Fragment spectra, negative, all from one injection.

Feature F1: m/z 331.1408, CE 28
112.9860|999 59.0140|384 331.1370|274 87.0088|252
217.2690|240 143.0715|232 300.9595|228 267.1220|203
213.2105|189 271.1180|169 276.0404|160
Best ion formula, uncertain: C15H23O8-. This ion alone may not settle the call. The spectrum may be mixed. RT 853 s.

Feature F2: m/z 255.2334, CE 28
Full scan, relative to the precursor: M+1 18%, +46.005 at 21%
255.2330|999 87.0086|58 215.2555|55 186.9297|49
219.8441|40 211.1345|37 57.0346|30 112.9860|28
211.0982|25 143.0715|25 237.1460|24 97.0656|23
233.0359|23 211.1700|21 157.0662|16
Best ion formula, uncertain: C16H31O2-. Possibly formed in the source. RT 853 s.

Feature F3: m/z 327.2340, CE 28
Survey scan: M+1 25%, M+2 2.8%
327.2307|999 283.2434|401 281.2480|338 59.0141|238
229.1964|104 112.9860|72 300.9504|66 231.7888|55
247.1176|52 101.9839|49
Losses from the precursor: CO2 to 283.2434. By mass alone: 59.0141 C2H3O2-. No formula scored well. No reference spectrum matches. RT 852 s.

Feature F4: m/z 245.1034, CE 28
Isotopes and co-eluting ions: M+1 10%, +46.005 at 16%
87.0087|999(C3H3O3-) 245.1032|838(C11H17O6- precursor) 59.0140|279(C2H3O2-) 185.0814|277(C9H13O4- (loss of C2H4O2))
180.9896|237 217.2511|233 112.9862|213 176.9005|192
73.0286|153(C3H5O2-) 191.0325|150 133.8663|144
Ion formula C11H17O6-; adduct and structure open. This scan alone may not settle the call. RT 852 s.

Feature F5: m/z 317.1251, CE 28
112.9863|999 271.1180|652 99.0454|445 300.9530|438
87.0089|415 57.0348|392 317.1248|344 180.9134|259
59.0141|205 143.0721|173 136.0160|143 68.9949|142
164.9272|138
Ion formula C14H21O8-; adduct and structure open. The spectrum may be mixed. RT 854 s.

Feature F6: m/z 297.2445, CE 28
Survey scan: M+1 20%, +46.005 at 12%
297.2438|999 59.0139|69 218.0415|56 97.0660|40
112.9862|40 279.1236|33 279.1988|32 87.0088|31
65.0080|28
Best ion formula, uncertain: C18H33O3-. RT 855 s.

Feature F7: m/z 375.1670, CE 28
329.1609|999(C16H25O7- (loss of CH2O2)) 87.0088|802(C3H3O3-) 214.8139|748 112.9862|719
143.0714|669(C7H11O3-) 59.0143|452(C2H3O2-) 244.1196|304 57.0351|292(C3H5O-)
93.8958|279 54.9415|271
Best ion formula, uncertain: C17H27O9-. This scan alone may not settle the call. The spectrum may be mixed. RT 853 s.

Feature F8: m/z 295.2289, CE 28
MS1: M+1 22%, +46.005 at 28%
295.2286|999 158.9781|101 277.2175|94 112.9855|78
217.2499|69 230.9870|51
Best ion formula, uncertain: C18H31O3-. RT 855 s.

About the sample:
Sample origin: Mus musculus
Acquired on: Thermo Q Exactive HF hybrid Orbitrap
Material: liver
Medium: standard chow diet
Study: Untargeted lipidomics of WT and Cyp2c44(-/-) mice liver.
